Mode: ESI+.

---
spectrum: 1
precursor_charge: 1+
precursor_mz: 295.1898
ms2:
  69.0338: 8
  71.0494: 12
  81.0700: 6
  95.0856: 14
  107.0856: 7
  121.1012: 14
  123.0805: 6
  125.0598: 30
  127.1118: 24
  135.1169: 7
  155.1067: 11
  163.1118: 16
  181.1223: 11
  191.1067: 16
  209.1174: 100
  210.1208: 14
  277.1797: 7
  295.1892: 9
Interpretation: Ion C17H27O4+, likely [M+H]+ of C17H26O4; structure open. (p = 0.88). Retention time: 163 s.
Assigned peaks: 295.1892 = C17H27O4+ (precursor); 277.1797 = C17H25O3+ (H2O lost); 209.1174 = C12H17O3+ (C5H10O lost); 191.1067 = C12H15O2+; 181.1223 = C11H17O2+; 163.1118 = C11H15O+; 155.1067 = C9H15O2+; 135.1169 = C10H15+; 127.1118 = C8H15O+; 125.0598 = C7H9O2+; 121.1012 = C9H13+; 107.0856 = C8H11+; 95.0856 = C7H11+; 81.0700 = C6H9+; 71.0494 = C4H7O+; 69.0338 = C4H5O+

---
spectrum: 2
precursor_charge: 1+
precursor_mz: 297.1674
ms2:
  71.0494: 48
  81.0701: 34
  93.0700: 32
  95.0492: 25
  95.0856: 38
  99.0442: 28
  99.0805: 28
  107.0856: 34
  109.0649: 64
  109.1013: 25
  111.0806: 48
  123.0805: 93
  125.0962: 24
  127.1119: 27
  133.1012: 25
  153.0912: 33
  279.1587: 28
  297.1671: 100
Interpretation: Formula candidates: C14H26NaO5+ (score 0.35, explains 95%). Fragments with one fitting formula: 133.1012 C10H13+, 125.0962 C8H13O+, 109.1013 C8H13+, 107.0856 C8H11+, 95.0856 C7H11+, 93.0700 C7H9+, 81.0701 C6H9+, 71.0494 C4H7O+. Retention time: 161 s.

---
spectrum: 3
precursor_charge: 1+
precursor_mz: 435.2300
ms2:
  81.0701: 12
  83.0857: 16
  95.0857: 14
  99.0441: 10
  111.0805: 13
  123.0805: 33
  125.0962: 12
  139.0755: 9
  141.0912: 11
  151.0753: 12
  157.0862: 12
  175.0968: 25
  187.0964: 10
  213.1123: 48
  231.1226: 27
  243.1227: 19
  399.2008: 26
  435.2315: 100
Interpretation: Ion formula C26H36KO3+; adduct and structure open. This ion alone may not settle the call. (p = 0.91). Retention time: 161 s.
Assigned peaks: 435.2315 = C26H36KO3+ (precursor); 157.0862 = C8H13O3+; 151.0753 = C9H11O2+; 141.0912 = C8H13O2+; 139.0755 = C8H11O2+; 125.0962 = C8H13O+; 111.0805 = C7H11O+; 99.0441 = C5H7O2+; 95.0857 = C7H11+; 83.0857 = C6H11+; 81.0701 = C6H9+

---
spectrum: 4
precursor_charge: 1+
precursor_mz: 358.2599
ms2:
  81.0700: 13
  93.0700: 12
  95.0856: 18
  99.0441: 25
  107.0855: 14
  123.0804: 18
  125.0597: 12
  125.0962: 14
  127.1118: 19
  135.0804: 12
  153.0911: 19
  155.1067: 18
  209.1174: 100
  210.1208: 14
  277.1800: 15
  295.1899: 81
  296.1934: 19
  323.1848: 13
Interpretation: Ion C19H36NO5+, likely [M+NH4]+ of C19H32O5; structure open. This scan alone may not settle the call. (p = 0.81). Retention time: 163 s.
Assigned peaks: 295.1899 = C17H27O4+ (C2H9NO lost); 277.1800 = C17H25O3+ (C2H11NO2 lost); 155.1067 = C9H15O2+; 153.0911 = C9H13O2+; 135.0804 = C9H11O+; 127.1118 = C8H15O+; 125.0962 = C8H13O+; 125.0597 = C7H9O2+; 107.0855 = C8H11+; 99.0441 = C5H7O2+; 95.0856 = C7H11+; 93.0700 = C7H9+; 81.0700 = C6H9+

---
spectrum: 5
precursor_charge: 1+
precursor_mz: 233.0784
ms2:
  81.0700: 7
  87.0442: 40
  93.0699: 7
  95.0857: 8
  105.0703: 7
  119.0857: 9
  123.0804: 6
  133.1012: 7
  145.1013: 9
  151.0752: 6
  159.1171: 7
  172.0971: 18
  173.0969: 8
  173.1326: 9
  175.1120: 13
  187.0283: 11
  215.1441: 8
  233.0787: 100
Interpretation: Best ion formula, uncertain: C11H14NaO4+. (p = 0.63). Retention time: 162 s.
Assigned peaks: 233.0787 = C11H14NaO4+ (precursor); 151.0752 = C9H11O2+ (C2H3NaO2 lost); 119.0857 = C9H11+; 105.0703 = C8H9+; 95.0857 = C7H11+; 93.0699 = C7H9+; 87.0442 = C4H7O2+; 81.0700 = C6H9+

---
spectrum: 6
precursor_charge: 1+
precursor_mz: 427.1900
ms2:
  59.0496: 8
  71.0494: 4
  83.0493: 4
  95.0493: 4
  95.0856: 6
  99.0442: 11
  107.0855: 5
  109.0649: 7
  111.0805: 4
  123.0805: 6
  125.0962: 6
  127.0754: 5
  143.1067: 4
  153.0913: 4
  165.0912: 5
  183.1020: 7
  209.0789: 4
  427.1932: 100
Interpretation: Formula candidates: C28H27O4+ (score 0.70, explains 96%). If C28H27O4+: fragment formulas: 183.1020 C10H15O3+, 165.0912 C10H13O2+, 153.0913 C9H13O2+, 143.1067 C8H15O2+, 127.0754 C7H11O2+, 125.0962 C8H13O+, 111.0805 C7H11O+, 109.0649 C7H9O+, 107.0855 C8H11+, 99.0442 C5H7O2+, 95.0856 C7H11+, 95.0493 C6H7O+, 83.0493 C5H7O+, 71.0494 C4H7O+, 59.0496 C3H7O+. Retention time: 164 s.

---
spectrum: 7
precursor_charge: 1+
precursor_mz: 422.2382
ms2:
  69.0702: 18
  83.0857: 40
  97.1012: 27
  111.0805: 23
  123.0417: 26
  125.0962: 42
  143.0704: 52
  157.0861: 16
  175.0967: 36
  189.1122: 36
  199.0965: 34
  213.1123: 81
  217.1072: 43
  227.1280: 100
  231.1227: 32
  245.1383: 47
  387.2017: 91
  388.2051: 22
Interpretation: Best ion formula, uncertain: C19H36NO9+. Retention time: 163 s.
Assigned peaks: 387.2017 = C19H31O8+ (H2O + NH3 lost); 245.1383 = C12H21O5+; 231.1227 = C11H19O5+; 227.1280 = C12H19O4+; 217.1072 = C10H17O5+; 213.1123 = C11H17O4+; 199.0965 = C10H15O4+; 189.1122 = C9H17O4+; 175.0967 = C8H15O4+; 157.0861 = C8H13O3+; 143.0704 = C7H11O3+; 125.0962 = C8H13O+; 111.0805 = C7H11O+; 97.1012 = C7H13+; 83.0857 = C6H11+; 69.0702 = C5H9+

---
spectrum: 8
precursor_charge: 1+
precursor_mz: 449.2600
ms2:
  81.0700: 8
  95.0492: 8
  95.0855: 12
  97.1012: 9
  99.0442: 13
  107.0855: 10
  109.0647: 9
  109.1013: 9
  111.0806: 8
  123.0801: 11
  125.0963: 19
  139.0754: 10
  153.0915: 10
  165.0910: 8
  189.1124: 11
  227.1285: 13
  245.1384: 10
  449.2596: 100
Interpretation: Formula candidates: C19H37N4O8+ (score 0.14, explains 100%). Fragments with one fitting formula: 125.0963 C8H13O+, 111.0806 C7H11O+, 109.1013 C8H13+, 107.0855 C8H11+, 99.0442 C5H7O2+, 97.1012 C7H13+, 95.0855 C7H11+, 81.0700 C6H9+. Retention time: 161 s.

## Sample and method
Sample origin: Homo sapiens
Instrument: Q Exactive
Sample metadata: method: C18 reverse phase, positive ESI, Q Exactive; material: oral cavity swab; time: day 5; extract: ethanol-water (9:1)
Accession: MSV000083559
